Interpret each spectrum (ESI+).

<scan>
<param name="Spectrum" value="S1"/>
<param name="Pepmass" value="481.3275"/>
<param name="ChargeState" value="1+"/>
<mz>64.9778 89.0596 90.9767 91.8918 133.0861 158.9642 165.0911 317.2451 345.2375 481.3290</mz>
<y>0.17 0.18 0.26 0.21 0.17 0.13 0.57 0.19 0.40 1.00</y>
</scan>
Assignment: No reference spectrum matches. No confident formula. By mass alone: 133.0861 C6H13O3+, 89.0596 C4H9O2+. Often a marker: 133.0861 (polyethylene glycol unit), 89.0596 (polyethylene glycol unit); isomers are possible. Retention 6.1 min.

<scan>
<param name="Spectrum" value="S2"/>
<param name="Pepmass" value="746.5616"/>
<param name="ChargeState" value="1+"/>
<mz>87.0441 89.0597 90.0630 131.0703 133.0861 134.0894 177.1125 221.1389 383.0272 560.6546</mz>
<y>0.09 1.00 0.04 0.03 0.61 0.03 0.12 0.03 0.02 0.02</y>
<assignment>"C4H7O2+" "C4H9O2+" "" "" "C6H13O3+" "" "C8H17O4+" "" "" ""</assignment>
</scan>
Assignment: Likely formula C37H76O13 ([M+NH4]+, ion C37H80NO13+). Confidence 0.88. Retention 6.1 min.
Ranked candidates for C37H76O13 [M+NH4]+: CCCCCCCCCCCCCOCCOCCOCCOCCOCCOCCOCCOCCOCCOCCOCCOCCO: 46%; CC(C)CCCCCCCCCCOCCOCCOCCOCCOCCOCCOCCOCCOCCOCCOCCOCCO: 4%; other: 50%

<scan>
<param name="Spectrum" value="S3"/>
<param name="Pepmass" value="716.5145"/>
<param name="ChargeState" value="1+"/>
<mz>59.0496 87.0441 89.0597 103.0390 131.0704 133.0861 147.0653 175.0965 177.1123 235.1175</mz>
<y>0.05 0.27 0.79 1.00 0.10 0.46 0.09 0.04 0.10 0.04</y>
<assignment>"C3H7O+" "C4H7O2+" "C4H9O2+" "C4H7O3+" "C6H11O3+" "C6H13O3+" "C6H11O4+" "C8H15O4+" "C8H17O4+" ""</assignment>
</scan>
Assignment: Tentatively CCCCCCCCCCCCCOCCOCCOCCOCCOCCOCCOCCOCCOCCOCCOCC(=O)O or a related isomer (C35H70O13, [M+NH4]+). Confidence 0.57. Retention 6.1 min.
Ranked candidates for C35H70O13 [M+NH4]+: CCCCCCCCCCCCCOCCOCCOCCOCCOCCOCCOCCOCCOCCOCCOCC(=O)O: 57%; other: 43%

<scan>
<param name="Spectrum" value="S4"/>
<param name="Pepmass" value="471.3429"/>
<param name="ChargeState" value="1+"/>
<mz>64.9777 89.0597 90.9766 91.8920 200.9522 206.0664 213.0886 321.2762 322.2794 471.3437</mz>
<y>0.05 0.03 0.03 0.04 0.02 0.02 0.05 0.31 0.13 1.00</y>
<assignment>"" "" "" "" "" "" "C12H14NaO2+" "C19H38NaO2+ loss of C9H10O2" "" "C28H48NaO4+ precursor"</assignment>
</scan>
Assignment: Best ion formula, uncertain: C28H48NaO4+. A better scan would help confirm this. Confidence 0.70. Retention 6.1 min.

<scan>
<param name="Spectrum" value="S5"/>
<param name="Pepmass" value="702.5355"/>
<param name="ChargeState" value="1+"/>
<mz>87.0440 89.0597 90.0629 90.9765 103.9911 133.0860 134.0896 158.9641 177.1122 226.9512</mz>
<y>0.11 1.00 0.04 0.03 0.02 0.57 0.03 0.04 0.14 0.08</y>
<assignment>"C4H7O2+" "C4H9O2+" "" "" "" "C6H13O3+" "" "" "C8H17O4+" ""</assignment>
</scan>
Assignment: Best ion formula, uncertain: C35H76NO12+. Confidence 0.58. Retention 6.2 min.
Ranked candidates for C35H72O12 [M+NH4]+: CCCCCCCCCCCCCOCCOCCOCCOCCOCCOCCOCCOCCOCCOCCOCCO: 41%; other: 59%

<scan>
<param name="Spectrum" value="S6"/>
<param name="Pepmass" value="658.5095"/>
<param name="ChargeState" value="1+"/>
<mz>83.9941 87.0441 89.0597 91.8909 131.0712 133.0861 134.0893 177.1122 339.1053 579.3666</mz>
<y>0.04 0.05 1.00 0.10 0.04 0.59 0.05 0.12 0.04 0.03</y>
<assignment>"" "C4H7O2+" "C4H9O2+" "" "" "C6H13O3+" "" "C8H17O4+" "" ""</assignment>
</scan>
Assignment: Likely formula C33H68O11 ([M+NH4]+, ion C33H72NO11+). Confidence 0.76. Retention 6.2 min.
Ranked candidates for C33H68O11 [M+NH4]+: C13-Alcohol-10-ethoxylate, CCCCCCCCCCCCCOCCOCCOCCOCCOCCOCCOCCOCCOCCOCCO: 23%; CCCCCCCCCCCC(C)OCCOCCOCCOCCOCCOCCOCCOCCOCCOCCO: 20%; CC(C)CCCCCCCCCCOCCOCCOCCOCCOCCOCCOCCOCCOCCOCCO: 5%; other: 52%

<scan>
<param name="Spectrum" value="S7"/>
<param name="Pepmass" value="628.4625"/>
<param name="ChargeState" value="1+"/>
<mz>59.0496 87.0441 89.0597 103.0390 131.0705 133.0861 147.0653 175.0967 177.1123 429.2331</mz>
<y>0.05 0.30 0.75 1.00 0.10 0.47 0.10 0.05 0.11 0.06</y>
<assignment>"C3H7O+" "C4H7O2+" "C4H9O2+" "C4H7O3+" "C6H11O3+" "C6H13O3+" "C6H11O4+" "C8H15O4+" "C8H17O4+" "C18H37O11+ loss of C13H29N"</assignment>
</scan>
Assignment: Tentatively CCCCCCCCCCCCCOCCOCCOCCOCCOCCOCCOCCOCCOCC(=O)O or a related isomer (C31H62O11, [M+NH4]+). Confidence 0.55. Retention 6.2 min.
Ranked candidates for C31H62O11 [M+NH4]+: CCCCCCCCCCCCCOCCOCCOCCOCCOCCOCCOCCOCCOCC(=O)O: 55%; other: 45%

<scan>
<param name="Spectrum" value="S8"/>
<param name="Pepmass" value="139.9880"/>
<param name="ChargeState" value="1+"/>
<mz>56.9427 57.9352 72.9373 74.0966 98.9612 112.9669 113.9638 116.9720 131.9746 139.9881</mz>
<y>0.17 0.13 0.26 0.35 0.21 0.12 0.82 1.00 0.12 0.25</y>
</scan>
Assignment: Reads as inorganic or metal-containing ion. Confidence 0.80. Retention 6.2 min.

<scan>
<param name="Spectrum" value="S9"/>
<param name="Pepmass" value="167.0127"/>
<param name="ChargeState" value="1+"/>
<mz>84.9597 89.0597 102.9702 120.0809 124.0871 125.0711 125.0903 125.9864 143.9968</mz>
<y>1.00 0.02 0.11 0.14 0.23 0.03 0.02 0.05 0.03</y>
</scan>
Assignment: Probably not a sample metabolite as such: calcium adduct ion, CaC5H7N2O2+. Confidence 0.89. Retention 6.2 min.

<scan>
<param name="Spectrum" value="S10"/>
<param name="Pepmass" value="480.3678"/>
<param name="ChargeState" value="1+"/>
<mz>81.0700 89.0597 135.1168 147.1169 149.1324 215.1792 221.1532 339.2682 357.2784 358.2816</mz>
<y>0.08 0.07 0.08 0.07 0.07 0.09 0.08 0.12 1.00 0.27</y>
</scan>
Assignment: Best ion formula, uncertain: C28H50NO5+. Some main peaks are unassigned, so the spectrum may be mixed. Retention 6.2 min.

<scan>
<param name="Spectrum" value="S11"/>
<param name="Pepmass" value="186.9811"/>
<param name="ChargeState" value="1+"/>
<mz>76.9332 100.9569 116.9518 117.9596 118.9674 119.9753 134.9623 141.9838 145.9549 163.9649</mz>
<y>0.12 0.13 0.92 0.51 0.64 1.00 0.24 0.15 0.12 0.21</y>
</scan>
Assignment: Reads as inorganic or metal-containing ion. Confidence 0.80. Retention 6.2 min.

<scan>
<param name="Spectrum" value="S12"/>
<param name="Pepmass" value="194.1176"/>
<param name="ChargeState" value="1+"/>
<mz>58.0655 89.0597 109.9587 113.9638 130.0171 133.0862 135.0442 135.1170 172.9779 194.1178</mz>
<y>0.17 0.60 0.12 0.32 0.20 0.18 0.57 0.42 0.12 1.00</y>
<assignment>"C3H8N+ loss of C8H8O2" "" "" "" "" "" "C8H7O2+ loss of C3H9N" "C10H15+ loss of CHNO2" "" "C11H16NO2+ precursor"</assignment>
</scan>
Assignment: Best ion formula, uncertain: C11H16NO2+. A better scan would help confirm this. Confidence 0.78. Retention 6.3 min.
Ranked candidates: (3-carboxyphenyl)methyl-trimethylazanium, C[N+](C)(C)Cc1cccc(C(=O)O)c1 as [M]+: 24%; (4-carboxyphenyl)methyl-trimethylazanium, C[N+](C)(C)Cc1ccc(C(=O)O)cc1 as [M]+: 13%; 1,3-Benzodioxolylbutanamine, CCC(N)Cc1ccc2c(c1)OCO2 as [M+H]+: 5%; other: 58%

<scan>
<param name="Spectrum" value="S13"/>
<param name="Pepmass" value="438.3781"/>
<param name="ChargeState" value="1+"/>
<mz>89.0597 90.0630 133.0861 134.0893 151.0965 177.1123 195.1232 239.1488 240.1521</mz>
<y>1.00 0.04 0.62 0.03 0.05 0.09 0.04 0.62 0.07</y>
<assignment>"" "" "" "" "C6H15O4+" "" "C8H19O5+" "C10H23O6+ loss of C13H29N" ""</assignment>
</scan>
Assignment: Likely formula C23H48O6 ([M+NH4]+, ion C23H52NO6+). Class: Organooxygen compounds. Confidence 0.89. Retention 6.3 min.
Ranked candidates for C23H48O6 [M+NH4]+: 2-[2-[2-[2-(2-tridecoxyethoxy)ethoxy]ethoxy]ethoxy]ethanol, CCCCCCCCCCCCCOCCOCCOCCOCCOCCO: 20%; CCCCCCCCCCCC(C)OCCOCCOCCOCCOCCO (in silico): 11%; other: 69%

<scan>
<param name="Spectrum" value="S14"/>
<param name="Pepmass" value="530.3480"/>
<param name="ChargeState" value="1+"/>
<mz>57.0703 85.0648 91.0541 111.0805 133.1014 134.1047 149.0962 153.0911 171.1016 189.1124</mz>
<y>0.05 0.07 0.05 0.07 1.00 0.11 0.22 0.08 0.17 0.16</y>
<assignment>"C4H9+" "C5H9O+" "C7H7+" "C7H11O+" "C10H13+" "" "C10H13O+" "C9H13O2+" "C9H15O3+" "C9H17O4+"</assignment>
</scan>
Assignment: Likely formula C31H44O6 ([M+NH4]+, ion C31H48NO6+). Confidence 0.89. Retention 6.3 min.

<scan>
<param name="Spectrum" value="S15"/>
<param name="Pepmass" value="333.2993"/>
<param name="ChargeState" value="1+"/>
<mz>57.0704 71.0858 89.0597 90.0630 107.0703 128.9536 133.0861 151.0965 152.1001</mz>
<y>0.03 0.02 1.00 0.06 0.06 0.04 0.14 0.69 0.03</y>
<assignment>"" "" "" "" "C4H11O3+" "" "" "C6H15O4+ loss of C13H26" ""</assignment>
</scan>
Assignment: Likely 2-[2-(2-tridecoxyethoxy)ethoxy]ethanol, CCCCCCCCCCCCCOCCOCCOCCO or a close isomer (C19H40O4, [M+H]+). Confidence 0.70. Retention 6.3 min.
Ranked candidates for C19H40O4 [M+H]+: 2-[2-(2-tridecoxyethoxy)ethoxy]ethanol, CCCCCCCCCCCCCOCCOCCOCCO: 70%; other: 30%

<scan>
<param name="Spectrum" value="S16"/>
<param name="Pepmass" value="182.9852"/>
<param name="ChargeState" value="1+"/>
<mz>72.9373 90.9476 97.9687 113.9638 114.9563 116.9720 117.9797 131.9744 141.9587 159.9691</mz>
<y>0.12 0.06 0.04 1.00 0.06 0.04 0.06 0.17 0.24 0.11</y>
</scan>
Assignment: Reads as inorganic or metal-containing ion. Confidence 0.80. Retention 6.3 min.

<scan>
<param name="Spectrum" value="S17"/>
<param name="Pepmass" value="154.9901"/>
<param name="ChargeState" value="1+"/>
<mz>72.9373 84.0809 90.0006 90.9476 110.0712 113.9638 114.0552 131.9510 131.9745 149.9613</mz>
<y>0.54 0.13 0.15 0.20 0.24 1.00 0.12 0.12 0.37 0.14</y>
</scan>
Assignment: Reads as inorganic or metal-containing ion. Confidence 0.80. Retention 6.3 min.

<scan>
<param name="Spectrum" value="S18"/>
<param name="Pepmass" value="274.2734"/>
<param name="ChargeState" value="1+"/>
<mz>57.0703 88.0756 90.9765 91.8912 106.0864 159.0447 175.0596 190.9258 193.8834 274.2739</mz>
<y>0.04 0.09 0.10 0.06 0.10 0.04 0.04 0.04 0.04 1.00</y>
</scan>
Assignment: Best ion formula, uncertain: C16H36NO2+. Retention 6.3 min.

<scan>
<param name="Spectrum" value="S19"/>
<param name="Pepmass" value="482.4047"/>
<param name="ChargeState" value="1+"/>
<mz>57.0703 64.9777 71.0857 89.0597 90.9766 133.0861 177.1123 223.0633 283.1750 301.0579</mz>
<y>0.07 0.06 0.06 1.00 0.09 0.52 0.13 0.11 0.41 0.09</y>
<assignment>"C4H9+" "" "C5H11+" "" "" "" "" "" "C12H27O7+ loss of C13H29N" ""</assignment>
</scan>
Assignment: Likely formula C25H52O7 ([M+NH4]+, ion C25H56NO7+). Confidence 0.87. Retention 6.4 min.
Ranked candidates for C25H52O7 [M+NH4]+: CCCCCCCCCCCCCOCCOCCOCCOCCOCCOCCO: 28%; CCCCCCCCCCCC(C)OCCOCCOCCOCCOCCOCCO (in silico): 6%; other: 66%

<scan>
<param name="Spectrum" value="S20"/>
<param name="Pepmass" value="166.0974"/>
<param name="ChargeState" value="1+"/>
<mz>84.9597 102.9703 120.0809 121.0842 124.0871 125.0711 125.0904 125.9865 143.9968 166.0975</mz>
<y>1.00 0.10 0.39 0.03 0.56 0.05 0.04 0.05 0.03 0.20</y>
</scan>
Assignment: Likely formula C8H11N3O ([M+H]+, ion C8H12N3O+). Retention 6.4 min.

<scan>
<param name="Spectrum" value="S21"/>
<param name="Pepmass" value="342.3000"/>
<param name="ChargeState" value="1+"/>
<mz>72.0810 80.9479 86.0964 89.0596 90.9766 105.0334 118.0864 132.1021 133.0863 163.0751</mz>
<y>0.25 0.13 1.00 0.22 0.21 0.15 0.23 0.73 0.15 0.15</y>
<assignment>"C4H10N+" "" "C5H12N+" "" "" "C7H5O+" "C5H12NO2+" "C6H14NO2+" "" ""</assignment>
</scan>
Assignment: Likely Leu-C14:0, CCCCCCCCCCCCCC(=O)NC(CC(C)C)C(=O)O or a close isomer (C20H39NO3, [M+H]+). Confidence 0.86. Retention 6.4 min.
Ranked candidates for C20H39NO3 [M+H]+: Leu-C14:0, CCCCCCCCCCCCCC(=O)NC(CC(C)C)C(=O)O: 47%; other: 53%

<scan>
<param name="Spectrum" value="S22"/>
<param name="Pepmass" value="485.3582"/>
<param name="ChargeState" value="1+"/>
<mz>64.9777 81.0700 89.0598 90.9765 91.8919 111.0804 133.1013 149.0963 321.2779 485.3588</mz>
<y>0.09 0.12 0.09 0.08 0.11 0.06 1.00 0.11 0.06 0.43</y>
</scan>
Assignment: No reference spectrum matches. Tentative formulas, best first: C26H49N2O6+, score 0.50. By mass alone: 149.0963 C10H13O+, 133.1013 C10H13+, 111.0804 C7H11O+, 89.0598 C4H9O2+, 81.0700 C6H9+. Retention 6.4 min.

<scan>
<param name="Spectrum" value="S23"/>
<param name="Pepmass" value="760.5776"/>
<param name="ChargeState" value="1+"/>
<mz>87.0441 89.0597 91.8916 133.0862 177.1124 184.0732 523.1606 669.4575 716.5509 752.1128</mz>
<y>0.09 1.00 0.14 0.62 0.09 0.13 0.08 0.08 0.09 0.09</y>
<assignment>"C4H7O2+" "C4H9O2+" "" "C6H13O3+" "C8H17O4+" "C9H12O4+•" "" "" "" ""</assignment>
</scan>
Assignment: Likely formula C38H78O13 ([M+NH4]+, ion C38H82NO13+). A better scan would help confirm this. Confidence 0.89. Retention 6.4 min.
Ranked candidates for C38H78O13 [M+NH4]+: CCCCCCCCCCCCCCOCCOCCOCCOCCOCCOCCOCCOCCOCCOCCOCCOCCO: 42%; other: 58%

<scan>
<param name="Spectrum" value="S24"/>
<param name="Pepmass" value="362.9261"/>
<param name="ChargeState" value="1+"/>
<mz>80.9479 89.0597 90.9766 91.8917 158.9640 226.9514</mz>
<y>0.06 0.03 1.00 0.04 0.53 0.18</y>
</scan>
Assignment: Probably not a sample metabolite as such: salt cluster ion, C5H5O10Na6+. Confidence 0.94. Retention 6.5 min.

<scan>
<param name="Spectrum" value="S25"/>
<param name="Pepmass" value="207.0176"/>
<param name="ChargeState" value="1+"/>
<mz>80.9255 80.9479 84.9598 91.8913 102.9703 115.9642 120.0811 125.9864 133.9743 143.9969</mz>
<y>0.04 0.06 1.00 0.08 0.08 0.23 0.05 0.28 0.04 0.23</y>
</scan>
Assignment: Reads as inorganic or metal-containing ion. Confidence 0.80. Retention 6.5 min.

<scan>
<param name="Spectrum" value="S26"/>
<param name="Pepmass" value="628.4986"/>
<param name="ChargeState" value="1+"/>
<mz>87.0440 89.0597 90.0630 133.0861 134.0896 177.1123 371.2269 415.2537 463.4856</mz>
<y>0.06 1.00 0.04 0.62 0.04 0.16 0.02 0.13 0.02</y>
<assignment>"C4H7O2+" "C4H9O2+" "" "C6H13O3+" "" "C8H17O4+" "" "C18H39O10+" ""</assignment>
</scan>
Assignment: Tentatively CCCCCCCCCCCCCCOCCOCCOCCOCCOCCOCCOCCOCCOCCO or a related isomer (C32H66O10, [M+NH4]+). Confidence 0.66. Retention 6.5 min.
Ranked candidates for C32H66O10 [M+NH4]+: CCCCCCCCCCCCCCOCCOCCOCCOCCOCCOCCOCCOCCOCCO: 66%; other: 34%

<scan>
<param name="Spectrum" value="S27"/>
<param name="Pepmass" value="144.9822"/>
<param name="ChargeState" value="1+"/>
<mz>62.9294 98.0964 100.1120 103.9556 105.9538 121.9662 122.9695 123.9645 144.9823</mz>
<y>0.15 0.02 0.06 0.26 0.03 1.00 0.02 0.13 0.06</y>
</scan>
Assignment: Reads as inorganic or metal-containing ion. Confidence 0.80. Retention 6.5 min.

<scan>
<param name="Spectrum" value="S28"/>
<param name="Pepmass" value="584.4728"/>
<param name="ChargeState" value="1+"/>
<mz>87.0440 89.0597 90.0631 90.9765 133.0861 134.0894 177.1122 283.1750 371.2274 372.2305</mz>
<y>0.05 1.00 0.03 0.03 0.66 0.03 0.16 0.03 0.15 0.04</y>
<assignment>"C4H7O2+" "C4H9O2+" "" "" "C6H13O3+" "" "C8H17O4+" "" "C16H35O9+" ""</assignment>
</scan>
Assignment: Tentatively CCCCCCCCCCCCCCOCCOCCOCCOCCOCCOCCOCCOCCO or a related isomer (C30H62O9, [M+NH4]+). Confidence 0.59. Retention 6.5 min.
Ranked candidates for C30H62O9 [M+NH4]+: CCCCCCCCCCCCCCOCCOCCOCCOCCOCCOCCOCCOCCO: 59%; other: 41%

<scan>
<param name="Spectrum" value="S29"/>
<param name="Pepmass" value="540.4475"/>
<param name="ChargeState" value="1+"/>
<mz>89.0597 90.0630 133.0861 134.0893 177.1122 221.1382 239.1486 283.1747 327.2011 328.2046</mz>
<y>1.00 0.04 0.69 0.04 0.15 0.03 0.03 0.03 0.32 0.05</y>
<assignment>"" "" "" "" "" "" "" "" "C14H31O8+" ""</assignment>
</scan>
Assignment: Tentatively CCCCCCCCCCCCCCOCCOCCOCCOCCOCCOCCOCCO or a related isomer (C28H58O8, [M+NH4]+). Confidence 0.60. Retention 6.6 min.
Ranked candidates for C28H58O8 [M+NH4]+: CCCCCCCCCCCCCCOCCOCCOCCOCCOCCOCCOCCO: 60%; other: 40%

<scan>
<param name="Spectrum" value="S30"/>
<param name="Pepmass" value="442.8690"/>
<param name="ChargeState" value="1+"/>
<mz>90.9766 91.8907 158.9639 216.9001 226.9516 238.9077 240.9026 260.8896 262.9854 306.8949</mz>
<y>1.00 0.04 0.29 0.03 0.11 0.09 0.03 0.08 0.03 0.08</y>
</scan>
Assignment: Reads as inorganic or metal-containing ion. Confidence 0.80. Retention 6.6 min.

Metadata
Sample origin: Homo sapiens
Instrument: Q Exactive
Study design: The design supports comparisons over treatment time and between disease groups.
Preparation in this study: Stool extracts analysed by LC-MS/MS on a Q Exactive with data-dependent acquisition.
Time: week 4
Material: feces
Clinical group: Crohn's disease
Data set: Untargeted Metabolomics Samples UCSD
